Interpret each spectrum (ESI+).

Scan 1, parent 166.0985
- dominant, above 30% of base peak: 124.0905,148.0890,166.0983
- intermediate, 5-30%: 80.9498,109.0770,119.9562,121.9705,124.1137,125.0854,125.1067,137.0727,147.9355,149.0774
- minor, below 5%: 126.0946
Best ion formula, uncertain: C8H12N3O+. A better scan would help confirm this. Eluted at 14.1 min.

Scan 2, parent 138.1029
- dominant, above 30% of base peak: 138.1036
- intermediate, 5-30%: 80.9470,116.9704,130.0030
Best ion formula, uncertain: C7H12N3+. Eluted at 14.1 min.

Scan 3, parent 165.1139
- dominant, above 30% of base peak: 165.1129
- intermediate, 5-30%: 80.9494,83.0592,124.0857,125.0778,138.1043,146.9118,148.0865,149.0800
Best ion formula, uncertain: C8H13N4+. A better scan would help confirm this. Eluted at 14.1 min.

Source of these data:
Organism or sample type: Citrus sinensis
Mass spectrometer: maXis 4G
Preparation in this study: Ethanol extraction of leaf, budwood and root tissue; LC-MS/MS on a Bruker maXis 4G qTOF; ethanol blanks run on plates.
Sample metadata: strain: Hamlin scion; disease rating: 3.5; setting: orchard grove; extract: ethanol; material: Leaf; genotype: rootstock Swingle
Data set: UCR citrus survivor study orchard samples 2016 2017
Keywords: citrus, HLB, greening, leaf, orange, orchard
